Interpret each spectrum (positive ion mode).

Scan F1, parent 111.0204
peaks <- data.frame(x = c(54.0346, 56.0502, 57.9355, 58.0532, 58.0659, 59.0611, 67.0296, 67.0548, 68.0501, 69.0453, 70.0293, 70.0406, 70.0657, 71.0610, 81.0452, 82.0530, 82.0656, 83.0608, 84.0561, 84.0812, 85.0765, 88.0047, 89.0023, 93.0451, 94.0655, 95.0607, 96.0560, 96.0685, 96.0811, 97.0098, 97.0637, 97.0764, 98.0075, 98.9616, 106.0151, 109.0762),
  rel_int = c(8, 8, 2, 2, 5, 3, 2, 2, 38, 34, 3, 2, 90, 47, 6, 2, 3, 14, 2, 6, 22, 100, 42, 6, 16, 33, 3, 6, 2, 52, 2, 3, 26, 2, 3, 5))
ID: Unassigned. Retention 8.1 min.

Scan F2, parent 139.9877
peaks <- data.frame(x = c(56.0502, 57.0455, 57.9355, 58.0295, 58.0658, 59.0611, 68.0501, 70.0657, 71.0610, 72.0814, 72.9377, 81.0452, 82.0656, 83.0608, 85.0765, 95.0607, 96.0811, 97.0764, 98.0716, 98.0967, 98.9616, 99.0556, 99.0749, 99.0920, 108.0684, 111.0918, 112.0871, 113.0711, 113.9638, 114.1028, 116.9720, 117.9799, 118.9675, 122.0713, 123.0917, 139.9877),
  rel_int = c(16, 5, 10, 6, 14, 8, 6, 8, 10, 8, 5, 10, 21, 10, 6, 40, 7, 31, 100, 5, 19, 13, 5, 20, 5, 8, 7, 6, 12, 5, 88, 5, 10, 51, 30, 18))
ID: Likely inorganic or metal-containing ion. A better scan would help confirm this. Estimated probability 0.78. Retention 8.1 min.

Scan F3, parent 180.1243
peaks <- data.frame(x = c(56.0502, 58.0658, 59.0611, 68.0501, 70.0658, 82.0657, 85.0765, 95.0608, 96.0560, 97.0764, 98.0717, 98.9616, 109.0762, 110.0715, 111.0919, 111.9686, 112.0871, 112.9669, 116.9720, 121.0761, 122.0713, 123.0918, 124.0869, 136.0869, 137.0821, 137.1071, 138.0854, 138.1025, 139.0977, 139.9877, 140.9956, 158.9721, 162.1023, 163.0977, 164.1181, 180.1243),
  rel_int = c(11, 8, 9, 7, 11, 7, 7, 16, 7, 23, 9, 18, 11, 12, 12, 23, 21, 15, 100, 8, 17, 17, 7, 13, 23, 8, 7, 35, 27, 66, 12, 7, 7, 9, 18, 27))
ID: Best ion formula, uncertain: C8H14N5+. Retention 8.1 min.

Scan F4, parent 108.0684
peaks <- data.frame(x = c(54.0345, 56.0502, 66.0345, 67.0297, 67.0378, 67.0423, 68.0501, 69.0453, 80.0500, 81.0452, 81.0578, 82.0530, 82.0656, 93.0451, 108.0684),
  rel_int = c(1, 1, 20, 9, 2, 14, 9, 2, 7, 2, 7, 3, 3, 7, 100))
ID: Losses from the precursor: HCN to 81.0578. Fragments with one fitting formula: 93.0451 C5H5N2+, 81.0452 C4H5N2+, 80.0500 C5H6N+. Retention 8.0 min.

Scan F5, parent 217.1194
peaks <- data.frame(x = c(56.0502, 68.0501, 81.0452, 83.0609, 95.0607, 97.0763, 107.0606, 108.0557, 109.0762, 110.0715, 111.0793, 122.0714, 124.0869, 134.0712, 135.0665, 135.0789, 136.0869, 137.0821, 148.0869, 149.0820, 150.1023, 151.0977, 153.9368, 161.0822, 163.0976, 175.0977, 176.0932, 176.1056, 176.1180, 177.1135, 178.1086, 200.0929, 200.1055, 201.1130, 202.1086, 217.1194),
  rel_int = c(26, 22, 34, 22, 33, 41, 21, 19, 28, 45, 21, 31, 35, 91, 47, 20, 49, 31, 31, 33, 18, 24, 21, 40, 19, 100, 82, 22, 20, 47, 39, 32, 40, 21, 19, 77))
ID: Best ion formula, uncertain: C10H13N6+. A better scan would help confirm this. Estimated probability 0.80. Retention 8.0 min.
Assigned peaks: 56.0502 C3H6N+; 68.0501 C4H6N+; 81.0452 C4H5N2+; 83.0609 C4H7N2+; 95.0607 C5H7N2+; 97.0763 C5H9N2+; 107.0606 C6H7N2+; 108.0557 C5H6N3+; 109.0762 C6H9N2+; 110.0715 C5H8N3+; 122.0714 C6H8N3+ loss of C4H5N3; 124.0869 C6H10N3+ loss of C4H3N3; 134.0712 C7H8N3+ loss of C3H5N3; 135.0665 C6H7N4+ loss of C4H6N2; 135.0789 C7H9N3+•; 136.0869 C7H10N3+ loss of C3H3N3; 137.0821 C6H9N4+ loss of C4H4N2; 148.0869 C8H10N3+ loss of C2H3N3; 149.0820 C7H9N4+ loss of C3H4N2; 150.1023 C8H12N3+ loss of C2HN3; 151.0977 C7H11N4+ loss of C3H2N2; 161.0822 C8H9N4+ loss of C2H4N2; 163.0976 C8H11N4+ loss of C2H2N2; 175.0977 C9H11N4+ loss of CH2N2; 176.0932 C8H10N5+ loss of C2H3N; 176.1056 C9H12N4+•; 178.1086 C8H12N5+ loss of C2HN; 200.0929 C10H10N5+ loss of NH3; 217.1194 C10H13N6+ precursor

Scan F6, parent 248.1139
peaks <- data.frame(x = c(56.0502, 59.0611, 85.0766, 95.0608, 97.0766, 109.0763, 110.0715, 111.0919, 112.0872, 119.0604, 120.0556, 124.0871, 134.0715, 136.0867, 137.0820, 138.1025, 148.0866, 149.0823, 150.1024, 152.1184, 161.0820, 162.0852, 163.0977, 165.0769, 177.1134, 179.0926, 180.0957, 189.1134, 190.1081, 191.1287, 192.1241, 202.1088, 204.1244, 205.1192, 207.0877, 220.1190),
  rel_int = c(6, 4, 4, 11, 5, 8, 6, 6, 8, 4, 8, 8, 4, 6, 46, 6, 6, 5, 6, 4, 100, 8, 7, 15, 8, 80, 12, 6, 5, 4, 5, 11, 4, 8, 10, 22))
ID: Losses from the precursor: CO to 220.1190, CH2O2 to 202.1088. Ranked ion formulas (unconfirmed): C11H14N5O2+ (score 0.85, explains 85%). If right, neutral C11H13N5O2, [M+H]+. Under C11H14N5O2+: fragments: 220.1190 C10H14N5O+, 207.0877 C9H11N4O2+, 204.1244 C10H14N5+, 202.1088 C10H12N5+, 192.1241 C9H14N5+, 190.1081 C9H12N5+, 189.1134 C10H13N4+, 179.0926 C8H11N4O+, 165.0769 C7H9N4O+, 163.0977 C8H11N4+, 161.0820 C8H9N4+, 150.1024 C8H12N3+, 149.0823 C7H9N4+, 148.0866 C8H10N3+, 138.1025 C7H12N3+, 137.0820 C6H9N4+, 136.0867 C7H10N3+, 124.0871 C6H10N3+, 120.0556 C6H6N3+, 119.0604 C7H7N2+, 112.0872 C5H10N3+, 111.0919 C6H11N2+, 110.0715 C5H8N3+, 109.0763 C6H9N2+, 97.0766 C5H9N2+, 95.0608 C5H7N2+, 85.0766 C4H9N2+, 59.0611 C2H7N2+, 56.0502 C3H6N+. Retention 8.0 min.

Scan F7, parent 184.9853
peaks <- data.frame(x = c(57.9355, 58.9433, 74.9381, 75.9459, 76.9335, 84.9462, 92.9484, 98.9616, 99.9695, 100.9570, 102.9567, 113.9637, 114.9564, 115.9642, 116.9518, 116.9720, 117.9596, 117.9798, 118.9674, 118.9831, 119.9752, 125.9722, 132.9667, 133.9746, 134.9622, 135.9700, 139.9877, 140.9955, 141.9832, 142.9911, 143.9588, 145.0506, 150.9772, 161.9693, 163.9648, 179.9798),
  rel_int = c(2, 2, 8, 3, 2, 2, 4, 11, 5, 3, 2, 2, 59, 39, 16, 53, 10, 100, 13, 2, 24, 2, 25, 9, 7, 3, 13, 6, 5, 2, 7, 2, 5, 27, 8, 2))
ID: Likely inorganic or metal-containing ion. Estimated probability 0.80. Retention 8.1 min.

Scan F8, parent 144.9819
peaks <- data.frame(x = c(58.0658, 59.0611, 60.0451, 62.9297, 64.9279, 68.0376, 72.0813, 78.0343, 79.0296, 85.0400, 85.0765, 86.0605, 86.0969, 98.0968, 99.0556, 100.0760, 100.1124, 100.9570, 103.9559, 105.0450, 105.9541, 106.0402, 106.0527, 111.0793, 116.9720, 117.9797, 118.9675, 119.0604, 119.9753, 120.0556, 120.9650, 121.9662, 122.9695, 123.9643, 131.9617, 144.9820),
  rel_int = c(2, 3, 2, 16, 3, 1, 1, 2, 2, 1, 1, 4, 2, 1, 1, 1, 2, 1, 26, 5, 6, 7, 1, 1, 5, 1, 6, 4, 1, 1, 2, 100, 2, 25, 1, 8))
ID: Likely inorganic or metal-containing ion. Estimated probability 0.80. Retention 8.1 min.

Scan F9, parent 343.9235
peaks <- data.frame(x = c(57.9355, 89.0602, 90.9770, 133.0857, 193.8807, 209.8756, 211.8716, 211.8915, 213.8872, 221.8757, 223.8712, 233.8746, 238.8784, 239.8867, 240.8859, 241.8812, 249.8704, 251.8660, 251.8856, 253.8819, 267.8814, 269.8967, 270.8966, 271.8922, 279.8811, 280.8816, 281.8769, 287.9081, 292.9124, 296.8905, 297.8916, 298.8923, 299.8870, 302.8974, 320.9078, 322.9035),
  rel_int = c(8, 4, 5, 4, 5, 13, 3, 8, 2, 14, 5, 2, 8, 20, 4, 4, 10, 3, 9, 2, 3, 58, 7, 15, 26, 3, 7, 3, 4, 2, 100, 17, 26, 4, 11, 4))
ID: Likely inorganic or metal-containing ion. Estimated probability 0.80. Retention 8.2 min.

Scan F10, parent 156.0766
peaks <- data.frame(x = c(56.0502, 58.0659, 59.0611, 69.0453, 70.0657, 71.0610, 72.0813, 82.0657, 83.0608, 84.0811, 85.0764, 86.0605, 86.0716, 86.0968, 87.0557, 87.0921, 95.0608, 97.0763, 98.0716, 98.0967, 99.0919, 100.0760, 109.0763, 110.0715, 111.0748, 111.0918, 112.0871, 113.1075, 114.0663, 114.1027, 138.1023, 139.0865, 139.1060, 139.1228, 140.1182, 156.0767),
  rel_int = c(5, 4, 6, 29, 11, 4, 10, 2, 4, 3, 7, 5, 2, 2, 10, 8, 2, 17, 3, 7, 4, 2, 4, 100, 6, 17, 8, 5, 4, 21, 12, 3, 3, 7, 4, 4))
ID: [M+H]+ of C6H9N3O2; best candidate, uncertain: histidine, NC(Cc1c[nH]cn1)C(=O)O. Estimated probability 0.63. Retention 8.1 min.
Assigned peaks: 56.0502 C3H6N+; 58.0659 C3H8N+ loss of C3H2N2O2; 59.0611 C2H7N2+ loss of C4H3NO2; 69.0453 C3H5N2+ loss of C3H5NO2; 70.0657 C4H8N+ loss of C2H2N2O2; 72.0813 C4H10N+ loss of C2N2O2; 85.0764 C4H9N2+ loss of C2HNO2; 86.0605 C4H8NO+ loss of C2H2N2O; 87.0557 C3H7N2O+ loss of C3H3NO; 97.0763 C5H9N2+ loss of CHNO2; 110.0715 C5H8N3+ loss of CH2O2; 112.0871 C5H10N3+ loss of CO2; 114.0663 C4H8N3O+ loss of C2H2O; 156.0767 C6H10N3O2+ precursor
Candidates for C6H9N3O2 [M+H]+, with the chance of each: histidine, NC(Cc1c[nH]cn1)C(=O)O (63%); something else (37%)

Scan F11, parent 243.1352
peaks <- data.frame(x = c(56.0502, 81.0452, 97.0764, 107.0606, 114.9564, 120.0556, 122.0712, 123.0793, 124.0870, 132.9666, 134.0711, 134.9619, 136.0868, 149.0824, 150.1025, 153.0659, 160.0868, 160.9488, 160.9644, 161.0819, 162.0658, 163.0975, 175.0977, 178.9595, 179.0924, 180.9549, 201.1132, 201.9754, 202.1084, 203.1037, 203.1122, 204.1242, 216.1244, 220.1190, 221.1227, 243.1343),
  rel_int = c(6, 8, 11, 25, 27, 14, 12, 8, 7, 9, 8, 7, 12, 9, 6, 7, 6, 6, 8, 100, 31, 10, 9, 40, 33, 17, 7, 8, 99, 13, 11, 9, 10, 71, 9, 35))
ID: Best ion formula, uncertain: C12H15N6+. Another ion of the same compound would help confirm this. Estimated probability 0.85. Retention 8.1 min.
Assigned peaks: 56.0502 C3H6N+; 81.0452 C4H5N2+; 97.0764 C5H9N2+; 107.0606 C6H7N2+; 120.0556 C6H6N3+; 122.0712 C6H8N3+; 124.0870 C6H10N3+; 134.0711 C7H8N3+; 136.0868 C7H10N3+; 149.0824 C7H9N4+ loss of C5H6N2; 150.1025 C8H12N3+ loss of C4H3N3; 160.0868 C9H10N3+ loss of C3H5N3; 161.0819 C8H9N4+ loss of C4H6N2; 162.0658 C6H6N6+•; 163.0975 C8H11N4+ loss of C4H4N2; 175.0977 C9H11N4+ loss of C3H4N2; 201.1132 C11H13N4+ loss of CH2N2; 202.1084 C10H12N5+ loss of C2H3N; 203.1037 C9H11N6+ loss of C3H4; 204.1242 C10H14N5+ loss of C2HN; 216.1244 C11H14N5+ loss of HCN; 243.1343 C12H15N6+ precursor

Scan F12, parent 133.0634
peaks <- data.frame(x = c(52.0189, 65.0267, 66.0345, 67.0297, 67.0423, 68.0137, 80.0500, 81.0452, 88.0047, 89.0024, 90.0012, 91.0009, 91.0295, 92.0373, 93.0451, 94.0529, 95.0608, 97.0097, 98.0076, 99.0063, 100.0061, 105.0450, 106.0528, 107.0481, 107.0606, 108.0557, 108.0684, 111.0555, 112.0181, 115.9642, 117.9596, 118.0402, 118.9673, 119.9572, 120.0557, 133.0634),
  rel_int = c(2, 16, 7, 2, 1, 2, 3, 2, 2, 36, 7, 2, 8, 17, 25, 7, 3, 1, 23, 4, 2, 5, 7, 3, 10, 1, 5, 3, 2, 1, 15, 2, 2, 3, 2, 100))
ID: Losses from the precursor: HCN to 106.0528. Fragments with one fitting formula: 105.0450 C6H5N2+, 95.0608 C5H7N2+, 93.0451 C5H5N2+, 91.0295 C5H3N2+, 80.0500 C5H6N+. Retention 8.0 min.

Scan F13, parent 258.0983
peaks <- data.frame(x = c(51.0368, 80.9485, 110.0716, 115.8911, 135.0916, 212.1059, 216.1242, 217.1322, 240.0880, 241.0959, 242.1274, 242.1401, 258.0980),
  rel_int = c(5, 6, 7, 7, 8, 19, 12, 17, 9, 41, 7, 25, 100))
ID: Best ion formula, uncertain: C12H12N5O2+. Retention 8.2 min.

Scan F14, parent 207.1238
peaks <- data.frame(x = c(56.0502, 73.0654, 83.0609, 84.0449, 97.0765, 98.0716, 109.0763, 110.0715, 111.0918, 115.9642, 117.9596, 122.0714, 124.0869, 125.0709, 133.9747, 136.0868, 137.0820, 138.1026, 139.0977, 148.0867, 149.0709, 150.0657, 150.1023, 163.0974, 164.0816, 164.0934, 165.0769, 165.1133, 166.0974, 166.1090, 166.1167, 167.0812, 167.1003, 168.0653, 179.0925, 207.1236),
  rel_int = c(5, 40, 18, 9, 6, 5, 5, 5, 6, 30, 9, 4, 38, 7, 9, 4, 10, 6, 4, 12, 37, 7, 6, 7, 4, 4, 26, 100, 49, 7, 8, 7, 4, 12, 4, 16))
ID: Best ion formula, uncertain: C10H15N4O+. Estimated probability 0.88. Retention 8.2 min.
Assigned peaks: 56.0502 C3H6N+; 73.0654 C4H9O+; 83.0609 C4H7N2+; 84.0449 C4H6NO+; 97.0765 C5H9N2+; 98.0716 C4H8N3+; 109.0763 C6H9N2+ loss of C4H6N2O; 110.0715 C5H8N3+ loss of C5H7NO; 111.0918 C6H11N2+ loss of C4H4N2O; 122.0714 C6H8N3+ loss of C4H7NO; 124.0869 C6H10N3+ loss of C4H5NO; 125.0709 C6H9N2O+ loss of C4H6N2; 136.0868 C7H10N3+ loss of C3H5NO; 137.0820 C6H9N4+ loss of C4H6O; 138.1026 C7H12N3+ loss of C3H3NO; 139.0977 C6H11N4+ loss of C4H4O; 148.0867 C8H10N3+ loss of C2H5NO; 149.0709 C8H9N2O+ loss of C2H6N2; 150.0657 C7H8N3O+ loss of C3H7N; 150.1023 C8H12N3+ loss of C2H3NO; 163.0974 C8H11N4+ loss of C2H4O; 165.0769 C7H9N4O+ loss of C3H6; 165.1133 C8H13N4+ loss of C2H2O; 166.0974 C8H12N3O+ loss of C2H3N; 179.0925 C8H11N4O+ loss of C2H4; 207.1236 C10H15N4O+ precursor

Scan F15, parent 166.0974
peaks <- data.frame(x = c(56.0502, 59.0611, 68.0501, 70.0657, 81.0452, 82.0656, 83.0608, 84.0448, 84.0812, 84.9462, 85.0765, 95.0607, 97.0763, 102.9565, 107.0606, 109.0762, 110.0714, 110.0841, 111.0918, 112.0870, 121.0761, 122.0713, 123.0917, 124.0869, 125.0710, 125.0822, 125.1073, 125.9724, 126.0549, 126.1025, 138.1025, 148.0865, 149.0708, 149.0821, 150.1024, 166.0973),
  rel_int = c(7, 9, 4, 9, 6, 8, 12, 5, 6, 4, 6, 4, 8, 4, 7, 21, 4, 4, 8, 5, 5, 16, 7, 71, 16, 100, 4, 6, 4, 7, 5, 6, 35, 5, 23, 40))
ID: Ion C8H12N3O+, likely [M+H]+ of C8H11N3O; structure open. Estimated probability 0.80. Retention 8.2 min.
Assigned peaks: 56.0502 C3H6N+; 59.0611 C2H7N2+; 68.0501 C4H6N+ loss of C4H6N2O; 70.0657 C4H8N+ loss of C4H4N2O; 81.0452 C4H5N2+ loss of C4H7NO; 82.0656 C5H8N+ loss of C3H4N2O; 83.0608 C4H7N2+ loss of C4H5NO; 84.0448 C4H6NO+ loss of C4H6N2; 84.0812 C5H10N+ loss of C3H2N2O; 85.0765 C4H9N2+ loss of C4H3NO; 97.0763 C5H9N2+ loss of C3H3NO; 107.0606 C6H7N2+ loss of C2H5NO; 109.0762 C6H9N2+ loss of C2H3NO; 111.0918 C6H11N2+ loss of C2HNO; 112.0870 C5H10N3+ loss of C3H2O; 121.0761 C7H9N2+ loss of CH3NO; 122.0713 C6H8N3+ loss of C2H4O; 123.0917 C7H11N2+ loss of HNCO; 124.0869 C6H10N3+ loss of C2H2O; 125.0710 C6H9N2O+ loss of C2H3N; 138.1025 C7H12N3+ loss of CO; 148.0865 C8H10N3+ loss of H2O; 149.0708 C8H9N2O+ loss of NH3; 166.0973 C8H12N3O+ precursor

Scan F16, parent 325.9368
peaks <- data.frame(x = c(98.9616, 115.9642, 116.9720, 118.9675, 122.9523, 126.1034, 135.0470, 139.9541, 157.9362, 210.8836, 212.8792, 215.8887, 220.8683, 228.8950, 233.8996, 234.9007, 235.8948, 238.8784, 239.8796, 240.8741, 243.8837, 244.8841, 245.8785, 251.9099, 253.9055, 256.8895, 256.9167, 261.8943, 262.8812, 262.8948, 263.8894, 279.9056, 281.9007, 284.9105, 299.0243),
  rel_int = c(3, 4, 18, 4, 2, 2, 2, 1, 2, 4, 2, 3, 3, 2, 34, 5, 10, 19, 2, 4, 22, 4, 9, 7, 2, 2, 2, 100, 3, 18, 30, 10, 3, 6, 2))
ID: Likely inorganic or metal-containing ion. Estimated probability 0.80. Retention 8.2 min.

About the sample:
Species: Homo sapiens
Mass spectrometer: Q Exactive
Sample: material: blood plasma
Study: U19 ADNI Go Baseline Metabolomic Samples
